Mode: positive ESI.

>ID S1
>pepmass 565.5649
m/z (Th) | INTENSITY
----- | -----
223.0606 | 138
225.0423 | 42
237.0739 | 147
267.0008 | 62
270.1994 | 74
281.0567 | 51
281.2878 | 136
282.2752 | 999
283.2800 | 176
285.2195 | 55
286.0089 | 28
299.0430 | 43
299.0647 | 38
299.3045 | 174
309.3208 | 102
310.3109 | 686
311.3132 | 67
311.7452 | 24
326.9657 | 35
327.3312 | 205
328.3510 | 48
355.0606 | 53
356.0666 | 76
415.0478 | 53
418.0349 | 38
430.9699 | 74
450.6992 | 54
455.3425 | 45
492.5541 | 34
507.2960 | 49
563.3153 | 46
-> Ion formula probably C36H73N2O2+. Much of the strong signal is not assigned to this ion. Elutes at 564 s.

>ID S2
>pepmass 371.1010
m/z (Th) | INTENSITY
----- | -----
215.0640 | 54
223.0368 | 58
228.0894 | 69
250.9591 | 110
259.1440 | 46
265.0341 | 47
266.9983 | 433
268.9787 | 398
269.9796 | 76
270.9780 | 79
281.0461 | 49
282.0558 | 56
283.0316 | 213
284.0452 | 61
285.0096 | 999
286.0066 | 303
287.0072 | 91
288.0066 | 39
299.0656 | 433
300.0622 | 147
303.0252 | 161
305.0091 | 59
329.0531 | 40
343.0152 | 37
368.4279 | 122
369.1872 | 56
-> Reads as siloxane background ion. Estimated probability 0.95. Elutes at 547 s.

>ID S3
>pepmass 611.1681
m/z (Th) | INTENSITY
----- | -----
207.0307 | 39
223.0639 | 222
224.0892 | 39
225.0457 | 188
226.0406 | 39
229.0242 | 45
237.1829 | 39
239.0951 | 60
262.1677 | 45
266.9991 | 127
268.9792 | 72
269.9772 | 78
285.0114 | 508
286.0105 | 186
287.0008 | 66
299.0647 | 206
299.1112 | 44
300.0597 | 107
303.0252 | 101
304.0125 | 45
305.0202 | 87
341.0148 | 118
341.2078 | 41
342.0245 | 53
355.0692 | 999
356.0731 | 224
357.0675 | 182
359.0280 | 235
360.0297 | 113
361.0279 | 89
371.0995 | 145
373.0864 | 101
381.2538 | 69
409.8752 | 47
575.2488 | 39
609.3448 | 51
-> Reads as siloxane background ion. Estimated probability 0.95. Elutes at 548 s.

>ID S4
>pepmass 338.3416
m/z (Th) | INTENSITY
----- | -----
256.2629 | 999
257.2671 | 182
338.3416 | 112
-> Likely N-cyclohexylhexadecanamide, CCCCCCCCCCCCCCCC(=O)NC1CCCCC1 or a close isomer (C22H43NO, [M+H]+). Estimated probability 0.75. Elutes at 547 s.
Fragment ions: 338.3416 = precursor; 256.2629 = C16H34NO+ (loss of C6H10)
Candidates for C22H43NO [M+H]+, with the chance of each: N-cyclohexylhexadecanamide, CCCCCCCCCCCCCCCC(=O)NC1CCCCC1: 75%; something else: 25%

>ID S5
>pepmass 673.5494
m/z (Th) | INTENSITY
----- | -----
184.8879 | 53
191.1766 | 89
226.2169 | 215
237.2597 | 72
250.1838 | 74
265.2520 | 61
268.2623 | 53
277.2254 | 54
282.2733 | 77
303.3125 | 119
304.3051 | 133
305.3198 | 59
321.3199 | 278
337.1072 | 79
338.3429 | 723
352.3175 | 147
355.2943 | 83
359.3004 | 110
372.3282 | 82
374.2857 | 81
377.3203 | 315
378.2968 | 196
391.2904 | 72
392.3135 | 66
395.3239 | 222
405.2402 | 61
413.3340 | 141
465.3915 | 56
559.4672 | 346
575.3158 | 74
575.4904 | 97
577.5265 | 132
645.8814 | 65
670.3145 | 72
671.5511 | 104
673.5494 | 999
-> C39H74N2NaO5+; most likely C39H74N2O5 as [M+Na]+. No structure assigned. This ion alone may not settle the call. Estimated probability 0.81. Elutes at 554 s.
Fragment ions: 673.5494 = precursor; 577.5265 = C34H70N2NaO3+ (loss of C5H4O2); 559.4672 = C34H64NaO4+; 413.3340 = C21H46N2NaO4+; 395.3239 = C21H44N2NaO3+; 392.3135 = C22H43NNaO3+; 378.2968 = C21H41NNaO3+; 352.3175 = C20H43NNaO2+; 338.3429 = C22H44NO+; 305.3198 = C22H41+; 277.2254 = C15H30N2NaO+; 268.2623 = C17H34NO+; 265.2520 = C18H33O+; 226.2169 = C14H28NO+

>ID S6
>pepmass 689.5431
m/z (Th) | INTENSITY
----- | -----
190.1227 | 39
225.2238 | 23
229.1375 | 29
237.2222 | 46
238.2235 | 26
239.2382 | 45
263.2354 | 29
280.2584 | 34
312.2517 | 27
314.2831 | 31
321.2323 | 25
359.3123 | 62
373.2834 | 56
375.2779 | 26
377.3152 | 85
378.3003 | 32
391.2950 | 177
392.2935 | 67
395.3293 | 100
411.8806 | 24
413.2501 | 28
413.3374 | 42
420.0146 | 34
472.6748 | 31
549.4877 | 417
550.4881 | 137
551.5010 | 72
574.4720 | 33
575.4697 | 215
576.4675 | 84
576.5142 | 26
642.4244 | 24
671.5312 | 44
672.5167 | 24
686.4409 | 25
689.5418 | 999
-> C39H74N2NaO6+; most likely C39H74N2O6 as [M+Na]+. No structure assigned. This ion alone may not settle the call. Estimated probability 0.79. Elutes at 538 s.
Fragment ions: 689.5418 = precursor; 672.5167 = C39H71NNaO6+ (loss of NH3); 671.5312 = C39H72N2NaO5+ (loss of H2O); 549.4877 = C35H65O4+; 395.3293 = C26H44NaO+; 392.2935 = C24H40O4+•; 391.2950 = C23H39N2O3+; 378.3003 = C23H40NO3+; 321.2323 = C22H29N2+; 314.2831 = C22H36N+; 237.2222 = C16H29O+; 190.1227 = C12H16NO+

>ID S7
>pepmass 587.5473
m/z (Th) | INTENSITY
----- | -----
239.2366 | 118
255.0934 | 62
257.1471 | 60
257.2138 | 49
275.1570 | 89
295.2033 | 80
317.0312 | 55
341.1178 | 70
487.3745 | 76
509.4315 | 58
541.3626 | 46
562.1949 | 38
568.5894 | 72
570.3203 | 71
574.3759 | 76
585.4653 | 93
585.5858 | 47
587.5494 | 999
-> Ion formula probably C36H72N2NaO2+. This ion alone may not settle the call. Elutes at 564 s.

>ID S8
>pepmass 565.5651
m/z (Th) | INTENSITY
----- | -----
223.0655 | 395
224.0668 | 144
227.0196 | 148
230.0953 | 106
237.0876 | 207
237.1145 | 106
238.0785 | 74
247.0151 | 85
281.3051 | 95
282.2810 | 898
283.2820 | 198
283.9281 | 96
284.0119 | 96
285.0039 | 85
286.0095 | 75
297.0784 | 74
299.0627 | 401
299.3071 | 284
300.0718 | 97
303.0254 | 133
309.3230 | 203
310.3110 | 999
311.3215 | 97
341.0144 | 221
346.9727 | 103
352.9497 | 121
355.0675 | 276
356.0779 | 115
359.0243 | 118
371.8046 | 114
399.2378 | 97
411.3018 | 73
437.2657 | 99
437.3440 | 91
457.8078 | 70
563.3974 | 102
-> Ion formula C36H73N2O2+; adduct and structure open. A better scan would help confirm this. Elutes at 563 s.

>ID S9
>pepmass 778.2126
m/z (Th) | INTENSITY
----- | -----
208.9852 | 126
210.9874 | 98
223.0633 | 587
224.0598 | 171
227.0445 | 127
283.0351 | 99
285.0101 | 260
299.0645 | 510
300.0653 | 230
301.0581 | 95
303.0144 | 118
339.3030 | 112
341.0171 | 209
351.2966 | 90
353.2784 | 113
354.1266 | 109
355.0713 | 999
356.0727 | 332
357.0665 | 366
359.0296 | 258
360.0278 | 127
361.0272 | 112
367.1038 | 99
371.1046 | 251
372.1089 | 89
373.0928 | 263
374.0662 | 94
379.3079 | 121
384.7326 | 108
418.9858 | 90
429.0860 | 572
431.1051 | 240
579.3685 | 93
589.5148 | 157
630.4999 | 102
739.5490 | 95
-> Reads as siloxane background ion. Estimated probability 0.95. Elutes at 557 s.

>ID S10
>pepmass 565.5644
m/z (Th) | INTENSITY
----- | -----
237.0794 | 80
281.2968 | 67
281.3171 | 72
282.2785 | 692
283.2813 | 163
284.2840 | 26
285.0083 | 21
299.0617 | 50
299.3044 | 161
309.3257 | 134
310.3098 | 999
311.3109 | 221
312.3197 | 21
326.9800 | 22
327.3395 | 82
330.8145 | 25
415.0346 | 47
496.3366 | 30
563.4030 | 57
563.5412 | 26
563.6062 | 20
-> Likely N-[2-(hexadecanoylamino)ethyl]octadecanamide, CCCCCCCCCCCCCCCCCC(=O)NCCNC(=O)CCCCCCCCCCCCCCC or a close isomer (C36H72N2O2, [M+H]+). A better scan would help confirm this. Estimated probability 0.74. Elutes at 566 s.
Fragment ions: 310.3098 = C20H40NO+; 309.3257 = C20H41N2+; 299.3044 = C18H39N2O+; 282.2785 = C18H36NO+
Candidates for C36H72N2O2 [M+H]+, with the chance of each: N-[2-(hexadecanoylamino)ethyl]octadecanamide, CCCCCCCCCCCCCCCCCC(=O)NCCNC(=O)CCCCCCCCCCCCCCC: 74%; something else: 26%

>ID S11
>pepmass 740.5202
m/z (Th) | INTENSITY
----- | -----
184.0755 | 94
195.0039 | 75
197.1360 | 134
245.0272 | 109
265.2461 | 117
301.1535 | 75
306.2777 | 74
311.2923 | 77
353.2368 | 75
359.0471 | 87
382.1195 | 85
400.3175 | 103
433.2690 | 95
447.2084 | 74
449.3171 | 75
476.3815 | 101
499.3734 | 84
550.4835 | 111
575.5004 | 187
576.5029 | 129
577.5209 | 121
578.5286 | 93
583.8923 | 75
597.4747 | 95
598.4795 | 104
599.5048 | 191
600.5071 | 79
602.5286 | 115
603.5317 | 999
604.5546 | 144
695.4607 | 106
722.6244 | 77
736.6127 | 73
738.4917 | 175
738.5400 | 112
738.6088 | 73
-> Ion formula probably C41H75NO8P+. A better scan would help confirm this. Estimated probability 0.71. Elutes at 539 s.
Fragment ions: 695.4607 = C39H68O8P+ (loss of C2H7N); 603.5317 = C39H71O4+; 599.5048 = C39H67O4+; 575.5004 = C37H67O4+; 550.4835 = C34H64NO4+; 499.3734 = C25H56O7P+; 449.3171 = C27H46O3P+; 433.2690 = C22H42O6P+; 306.2777 = C20H36NO+; 184.0755 = C12H10NO+

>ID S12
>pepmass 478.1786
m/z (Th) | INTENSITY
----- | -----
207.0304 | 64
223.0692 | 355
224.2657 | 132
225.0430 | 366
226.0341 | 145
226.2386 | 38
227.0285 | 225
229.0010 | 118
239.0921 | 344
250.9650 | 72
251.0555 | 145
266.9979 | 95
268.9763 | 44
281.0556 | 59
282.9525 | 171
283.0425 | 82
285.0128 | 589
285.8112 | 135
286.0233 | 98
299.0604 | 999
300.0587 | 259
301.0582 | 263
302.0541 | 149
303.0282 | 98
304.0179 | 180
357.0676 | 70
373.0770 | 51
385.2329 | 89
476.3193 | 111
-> Reads as siloxane background ion. A better scan would help confirm this. Estimated probability 0.93. Elutes at 559 s.

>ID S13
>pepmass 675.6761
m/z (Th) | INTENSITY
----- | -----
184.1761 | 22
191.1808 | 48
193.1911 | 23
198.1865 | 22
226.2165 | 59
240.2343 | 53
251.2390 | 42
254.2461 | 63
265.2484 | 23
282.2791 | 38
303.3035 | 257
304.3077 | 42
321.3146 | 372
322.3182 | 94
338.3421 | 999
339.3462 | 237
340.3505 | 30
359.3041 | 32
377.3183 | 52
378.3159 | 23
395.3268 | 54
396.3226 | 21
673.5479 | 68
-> Tentatively the lipid FA 22:1 amide (C22H43NO, [2M+H]+). This ion alone may not settle the call. Estimated probability 0.51. Elutes at 555 s.
Fragment ions: 338.3421 = C22H44NO+; 321.3146 = C22H41O+; 303.3035 = C22H39+; 226.2165 = C14H28NO+

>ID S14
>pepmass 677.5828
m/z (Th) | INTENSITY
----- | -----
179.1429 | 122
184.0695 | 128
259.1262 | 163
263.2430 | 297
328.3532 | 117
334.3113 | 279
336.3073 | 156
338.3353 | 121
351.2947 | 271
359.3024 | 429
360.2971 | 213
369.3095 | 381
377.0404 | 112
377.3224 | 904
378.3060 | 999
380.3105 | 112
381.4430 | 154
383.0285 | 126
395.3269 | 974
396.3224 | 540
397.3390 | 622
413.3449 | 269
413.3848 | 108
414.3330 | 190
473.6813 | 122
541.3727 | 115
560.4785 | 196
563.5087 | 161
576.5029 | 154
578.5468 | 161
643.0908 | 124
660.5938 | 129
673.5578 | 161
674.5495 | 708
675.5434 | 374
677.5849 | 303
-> Ion formula C41H77N2O5+; adduct and structure open. A better scan would help confirm this. Elutes at 549 s.

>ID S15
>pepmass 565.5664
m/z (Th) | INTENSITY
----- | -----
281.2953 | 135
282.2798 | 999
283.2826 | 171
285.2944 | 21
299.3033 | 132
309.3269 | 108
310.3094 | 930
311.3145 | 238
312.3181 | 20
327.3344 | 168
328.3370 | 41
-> Likely N-[2-(hexadecanoylamino)ethyl]octadecanamide, CCCCCCCCCCCCCCCCCC(=O)NCCNC(=O)CCCCCCCCCCCCCCC or a close isomer (C36H72N2O2, [M+H]+). Estimated probability 0.73. Elutes at 569 s.
Fragment ions: 310.3094 = C20H40NO+; 309.3269 = C20H41N2+; 282.2798 = C18H36NO+; 281.2953 = C18H37N2+
Candidates for C36H72N2O2 [M+H]+, with the chance of each: N-[2-(hexadecanoylamino)ethyl]octadecanamide, CCCCCCCCCCCCCCCCCC(=O)NCCNC(=O)CCCCCCCCCCCCCCC: 73%; something else: 27%

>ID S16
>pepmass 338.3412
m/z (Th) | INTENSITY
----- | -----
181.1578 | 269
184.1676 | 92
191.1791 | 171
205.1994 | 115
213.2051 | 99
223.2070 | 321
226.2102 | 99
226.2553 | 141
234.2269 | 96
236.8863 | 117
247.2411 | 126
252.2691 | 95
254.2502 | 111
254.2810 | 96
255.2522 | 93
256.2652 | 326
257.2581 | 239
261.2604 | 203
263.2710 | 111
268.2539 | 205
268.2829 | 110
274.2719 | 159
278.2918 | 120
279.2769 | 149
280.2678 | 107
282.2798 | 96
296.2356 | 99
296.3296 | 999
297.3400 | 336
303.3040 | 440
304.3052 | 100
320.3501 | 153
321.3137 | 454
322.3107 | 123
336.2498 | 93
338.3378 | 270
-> Tentatively the lipid FA 22:1 amide (C22H43NO, [M+H]+). Elutes at 554 s.

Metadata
MS platform: maXis
Sample metadata: run type: blank; method: C18 reversed phase, ESI, maXis Q-TOF
Title: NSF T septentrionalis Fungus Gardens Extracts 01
